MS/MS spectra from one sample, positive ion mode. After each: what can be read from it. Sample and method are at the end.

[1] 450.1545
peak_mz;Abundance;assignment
290.0806;8;C18H12NO3+
304.0600;7;C18H10NO4+
318.0761;9;C19H12NO4+
319.0838;49;C19H13NO4+•
320.0926;2;
321.0988;4;
334.1072;100;C20H16NO4+
336.1225;10;C20H18NO4+
352.1172;4;
450.1549;69;C25H24NO7+ (precursor)
Assignment: C25H24NO7+; most likely C25H23NO7 as [M+H]+. No structure assigned. CE 27.5.

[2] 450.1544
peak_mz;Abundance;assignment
290.0807;8;C18H12NO3+
302.0806;2;
304.0604;9;C18H10NO4+
318.0763;9;C19H12NO4+
319.0842;48;C19H13NO4+•
334.1075;100;C20H16NO4+
352.1173;3;
450.1551;60;C25H24NO7+ (precursor)
Assignment: C25H24NO7+; most likely C25H23NO7 as [M+H]+. No structure assigned. CE 27.5.

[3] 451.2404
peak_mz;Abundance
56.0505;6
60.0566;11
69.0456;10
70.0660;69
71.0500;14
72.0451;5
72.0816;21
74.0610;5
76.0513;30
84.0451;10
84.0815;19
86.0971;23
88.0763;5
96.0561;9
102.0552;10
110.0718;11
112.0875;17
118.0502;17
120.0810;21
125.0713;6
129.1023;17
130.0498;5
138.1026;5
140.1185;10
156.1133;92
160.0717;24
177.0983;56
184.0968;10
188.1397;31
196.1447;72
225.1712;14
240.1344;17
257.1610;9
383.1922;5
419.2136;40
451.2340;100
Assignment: Low-mass fragments fit 156.1133 C7H14N3O+, 140.1185 C7H14N3+, 138.1026 C7H12N3+, 130.0498 C5H8NO3+, 129.1023 C6H13N2O+, 125.0713 C6H9N2O+, 120.0810 C8H10N+, 118.0502 C4H8NO3+, 112.0875 C5H10N3+, 110.0718 C5H8N3+, 102.0552 C4H8NO2+, 96.0561 C4H6N3+, 88.0763 C4H10NO+, 86.0971 C5H12N+, 84.0815 C5H10N+, 84.0451 C4H6NO+. Possible markers: 120.0810 (phenylalanine immonium), 86.0971 (leucine or isoleucine immonium), 84.0815 (lysine or pipecolate immonium). No confident formula. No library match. CE 27.5.

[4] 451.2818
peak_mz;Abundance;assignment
55.0552;9;C4H7+
57.0344;6;C3H5O+
57.0707;6;C4H9+
67.0552;7;C5H7+
69.0707;19;C5H9+
71.0863;4;C5H11+
79.0549;5;C6H7+
81.0706;15;C6H9+
83.0863;16;C6H11+
93.0705;6;C7H9+
95.0861;16;C7H11+
97.1018;10;C7H13+
107.0860;5;C8H11+
109.1015;9;C8H13+
111.1169;2;
113.0002;86;CH6O4P+
121.1014;6;C9H13+
135.1169;4;C10H15+
169.0260;100;C4H10O5P+
265.2529;4;C18H33O+
339.2897;38;C21H39O3+
433.2729;20;C22H42O6P+ (loss of H2O)
Assignment: [M+H]+ of C22H43O7P; a weak lead is CCCCCCCCC=CCCCCCCCC(=O)OCC(O)COP(=O)(O)OC or something close to it. CE 27.5.
Structure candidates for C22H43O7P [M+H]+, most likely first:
  0.50 CCCCCCCCC=CCCCCCCCC(=O)OCC(O)COP(=O)(O)OC
  0.07 CCCCCCCCC=CCCCCCCCC(=O)OC(CO)COP(=O)(O)OC
  0.43 none of these

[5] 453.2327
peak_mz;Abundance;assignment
55.0553;8;C4H7+
69.0341;4;C4H5O+
69.0707;100;C5H9+
81.0341;2;
81.0706;4;
85.0291;24;C4H5O2+
86.0971;2;
95.0862;5;C7H11+
97.0289;8;C5H5O2+
99.0446;9;C5H7O2+
103.0395;28;C4H7O3+
109.0289;8;C6H5O2+
109.1016;2;
111.1172;32;C8H15+
127.0391;39;C6H7O3+
129.1026;2;
129.1276;47;C8H17O+
145.0496;14;C6H9O4+
147.1381;4;C8H19O2+
163.0598;9;C6H11O5+
255.2315;2;
271.0815;2;
307.1017;7;
337.1261;2;
Assignment: C20H37O11+; most likely C20H36O11 as [M+H]+. No structure assigned. CE 27.5.

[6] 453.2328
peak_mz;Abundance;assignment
53.0396;2;
55.0552;9;C4H7+
59.0500;5;C3H7O+
61.0293;2;
69.0343;14;C4H5O+
69.0707;82;C5H9+
71.0500;3;
81.0343;14;C5H5O+
85.0291;75;C4H5O2+
96.0813;11;
97.0288;23;C5H5O2+
99.0446;29;C5H7O2+
103.0395;82;C4H7O3+
108.9960;2;
109.0288;12;C6H5O2+
111.1173;23;C8H15+
113.1074;4;
114.0918;28;
127.0390;100;C6H7O3+
129.1277;36;C8H17O+
145.0499;45;C6H9O4+
163.0602;38;C6H11O5+
187.0607;3;
205.0713;2;
209.1651;15;
226.1910;3;
228.1599;5;
236.8621;3;
271.0813;4;
289.0913;9;
307.1027;21;C12H19O9+
435.3329;3;
Assignment: C20H37O11+; most likely C20H36O11 as [M+H]+. No structure assigned. CE 27.5.

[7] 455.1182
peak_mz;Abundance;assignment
207.0652;100;C11H11O4+
455.1177;11;C20H23O12+ (precursor)
Assignment: Ion formula probably C20H23O12+. CE 27.5.

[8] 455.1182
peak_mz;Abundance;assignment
207.0652;100;C11H11O4+
455.1177;11;C20H23O12+ (precursor)
Assignment: Ion formula probably C20H23O12+. CE 27.5.

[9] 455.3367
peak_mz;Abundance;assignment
55.0552;13;C4H7+
61.0292;6;C2H5O2+
67.0551;19;C5H7+
69.0343;20;C4H5O+
69.0707;25;C5H9+
81.0341;10;C5H5O+
81.0706;56;C6H9+
83.0863;20;C6H11+
85.0291;86;C4H5O2+
93.0707;12;C7H9+
95.0861;100;C7H11+
97.0290;25;C5H5O2+
97.1017;11;C7H13+
105.0703;7;C8H9+
107.0859;18;C8H11+
109.0288;7;C6H5O2+
109.1015;66;C8H13+
119.0856;10;C9H11+
121.1016;13;C9H13+
123.1170;31;C9H15+
127.0394;14;C6H7O3+
133.1013;8;C10H13+
135.1170;9;C10H15+
137.1328;11;C10H17+
145.0494;10;C6H9O4+
147.1169;7;C11H15+
149.1323;11;C11H17+
151.1481;16;C11H19+
159.1170;8;C12H15+
161.1325;7;C12H17+
163.1485;6;C12H19+
173.1328;6;C13H17+
293.2836;73;C20H37O+
401.3031;10;
419.3174;16;C26H43O4+ (loss of 2 H2O)
437.3397;19;
Assignment: Ion formula probably C26H47O6+. CE 27.5.

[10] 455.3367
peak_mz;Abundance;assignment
55.0552;13;C4H7+
61.0292;6;C2H5O2+
67.0551;19;C5H7+
69.0343;20;C4H5O+
69.0707;25;C5H9+
81.0341;10;C5H5O+
81.0706;56;C6H9+
83.0863;20;C6H11+
85.0291;86;C4H5O2+
93.0707;12;C7H9+
95.0861;100;C7H11+
97.0290;25;C5H5O2+
97.1017;11;C7H13+
105.0703;7;C8H9+
107.0859;18;C8H11+
109.0288;7;C6H5O2+
109.1015;66;C8H13+
119.0856;10;C9H11+
121.1016;13;C9H13+
123.1170;31;C9H15+
127.0394;14;C6H7O3+
133.1013;8;C10H13+
135.1170;9;C10H15+
137.1328;11;C10H17+
145.0494;10;C6H9O4+
147.1169;7;C11H15+
149.1323;11;C11H17+
151.1481;16;C11H19+
159.1170;8;C12H15+
161.1325;7;C12H17+
163.1485;6;C12H19+
173.1328;6;C13H17+
293.2836;73;C20H37O+
401.3031;10;
419.3174;16;C26H43O4+ (loss of 2 H2O)
437.3397;19;
Assignment: Ion formula probably C26H47O6+. CE 27.5.

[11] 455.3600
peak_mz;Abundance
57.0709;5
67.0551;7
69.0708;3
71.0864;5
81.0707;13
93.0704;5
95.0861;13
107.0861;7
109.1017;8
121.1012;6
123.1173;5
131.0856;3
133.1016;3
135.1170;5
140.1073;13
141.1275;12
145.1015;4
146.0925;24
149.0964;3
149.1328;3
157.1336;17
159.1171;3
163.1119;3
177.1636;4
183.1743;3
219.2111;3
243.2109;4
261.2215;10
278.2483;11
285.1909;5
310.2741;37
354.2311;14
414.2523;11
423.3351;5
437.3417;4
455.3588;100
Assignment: Losses from the precursor: CH4O to 423.3351. Low-mass fragments fit 163.1119 C11H15O+, 159.1171 C12H15+, 157.1336 C8H17N2O+, 149.1328 C11H17+, 149.0964 C10H13O+, 146.0925 C5H12N3O2+, 145.1015 C11H13+, 141.1275 C9H17O+, 140.1073 C8H14NO+, 135.1170 C10H15+, 133.1016 C10H13+, 131.0856 C10H11+, 123.1173 C9H15+, 121.1012 C9H13+, 109.1017 C8H13+, 107.0861 C8H11+, 95.0861 C7H11+, 93.0704 C7H9+. No confident formula. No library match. CE 27.5.

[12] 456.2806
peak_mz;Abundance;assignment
57.0345;15;C3H5O+
59.0500;4;
61.0292;2;
69.0343;77;C4H5O+
75.0447;2;
81.0706;5;C6H9+
83.0864;2;
85.0291;100;C4H5O2+
87.0447;75;C4H7O2+
91.0393;4;
93.0702;5;C7H9+
95.0860;9;C7H11+
97.0289;81;C5H5O2+
99.0445;3;
105.0703;3;
109.0288;4;
109.1015;11;C8H13+
115.0394;90;C5H7O3+
119.0857;4;C9H11+
127.0391;17;C6H7O3+
131.0861;2;
133.0497;75;C5H9O4+
133.1014;3;
135.1166;3;
137.0146;2;
145.0497;26;C6H9O4+
145.1014;4;
150.0760;10;C5H12NO4+
159.1168;5;C12H15+
163.0603;11;C6H11O5+
173.1324;2;
186.1356;2;
259.0812;9;
295.1021;9;
336.1248;3;
438.3446;9;
Assignment: [M+NH4]+ of C20H38O10; a weak lead is CCCCCCCCOC1OC(COC2OC(C)C(O)C(O)C2O)C(O)C(O)C1O or something close to it. Likely class: Fatty Acyls. CE 27.5.

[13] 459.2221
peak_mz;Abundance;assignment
67.0550;5;C5H7+
69.0344;5;C4H5O+
69.0707;8;C5H9+
71.0498;3;
81.0707;8;C6H9+
83.0498;6;C5H7O+
83.0863;5;C6H11+
85.0291;7;C4H5O2+
86.0971;4;
87.0084;4;C3H3O3+
93.0704;5;C7H9+
95.0861;19;C7H11+
97.0289;3;
99.0809;5;C6H11O+
105.0701;3;
107.0860;11;C8H11+
109.0653;5;C7H9O+
109.1016;70;C8H13+
111.0808;3;
114.0918;8;
119.0858;21;C9H11+
121.1015;9;C9H13+
123.0806;10;C8H11O+
123.1170;6;C9H15+
127.0394;4;
133.1013;15;C10H13+
135.1170;74;C10H15+
137.0962;16;C9H13O+
149.1326;7;C11H17+
151.1119;6;C10H15O+
151.1484;12;C11H19+
153.1277;4;C10H17O+
165.1636;3;
175.1482;28;C13H19+
193.1589;37;C13H21O+
211.1693;100;C13H23O2+
Assignment: [M+H]+ of C22H34O10; a weak lead is CC1=CC(=O)CC(C)(C)C1CCC(C)OC1OC(COC(=O)CC(=O)O)C(O)C(O)C1O or something close to it. CE 27.5.
Structure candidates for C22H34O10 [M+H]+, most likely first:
  0.69 CC1=CC(=O)CC(C)(C)C1CCC(C)OC1OC(COC(=O)CC(=O)O)C(O)C(O)C1O
  0.31 none of these

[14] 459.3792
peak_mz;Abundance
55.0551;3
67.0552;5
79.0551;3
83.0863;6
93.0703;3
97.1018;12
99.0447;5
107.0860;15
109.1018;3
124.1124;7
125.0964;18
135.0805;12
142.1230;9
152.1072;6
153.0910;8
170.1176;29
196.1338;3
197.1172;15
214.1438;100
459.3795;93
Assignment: Formula candidates: C25H51N2O5+ 0.76. Assuming C25H51N2O5+: main product ions: 214.1438 C11H20NO3+, 197.1172 C11H17O3+, 170.1176 C9H16NO2+, 153.0910 C9H13O2+, 152.1072 C9H14NO+, 142.1230 C8H16NO+, 135.0805 C9H11O+, 125.0964 C8H13O+, 124.1124 C8H14N+, 107.0860 C8H11+, 99.0447 C5H7O2+, 97.1018 C7H13+, 83.0863 C6H11+, 67.0552 C5H7+. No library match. CE 27.5.

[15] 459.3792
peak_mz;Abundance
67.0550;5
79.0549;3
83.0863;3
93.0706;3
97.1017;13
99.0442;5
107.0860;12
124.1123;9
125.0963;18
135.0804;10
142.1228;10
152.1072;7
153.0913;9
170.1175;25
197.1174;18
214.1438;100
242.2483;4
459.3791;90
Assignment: Formula candidates: C25H51N2O5+ 0.78. Assuming C25H51N2O5+: assigned ions: 214.1438 C11H20NO3+, 197.1174 C11H17O3+, 170.1175 C9H16NO2+, 153.0913 C9H13O2+, 152.1072 C9H14NO+, 142.1228 C8H16NO+, 135.0804 C9H11O+, 125.0963 C8H13O+, 124.1123 C8H14N+, 107.0860 C8H11+, 99.0442 C5H7O2+, 97.1017 C7H13+, 67.0550 C5H7+. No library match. CE 27.5.

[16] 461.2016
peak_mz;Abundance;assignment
55.0552;5;C4H7+
57.0344;15;C3H5O+
67.0552;20;C5H7+
69.0346;5;C4H5O+
69.0707;13;C5H9+
71.0137;23;C3H3O2+
73.0293;29;C3H5O2+
79.0548;12;C6H7+
81.0706;66;C6H9+
83.0498;11;C5H7O+
83.0861;6;C6H11+
85.0291;52;C4H5O2+
91.0549;19;C7H7+
93.0704;12;C7H9+
95.0861;18;C7H11+
97.0290;16;C5H5O2+
97.0657;9;C6H9O+
99.0081;6;C4H3O3+
99.0811;6;C6H11O+
105.0705;42;C8H9+
107.0860;17;C8H11+
113.0238;33;C5H5O3+
119.0859;33;C9H11+
121.1014;28;C9H13+
123.1170;43;C9H15+
127.0755;10;C7H11O2+
131.0341;13;C5H7O4+
141.0186;17;C6H5O4+
147.1169;100;C11H15+
165.1278;27;C11H17O+
215.0556;13;C9H11O6+
229.1438;23;C12H21O4+
267.1597;11;C15H23O4+
285.1696;38;C15H25O5+
299.0912;13;
461.2022;98;C21H33O11+ (precursor)
Assignment: Ion formula probably C21H33O11+. CE 27.5.

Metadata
Species named by the depositors: Astragalus membranaceus
Acquired on: Q Exactive
Title: Reference metabolome of Astragalus membranaceus, several tissues, redundant spectra removed
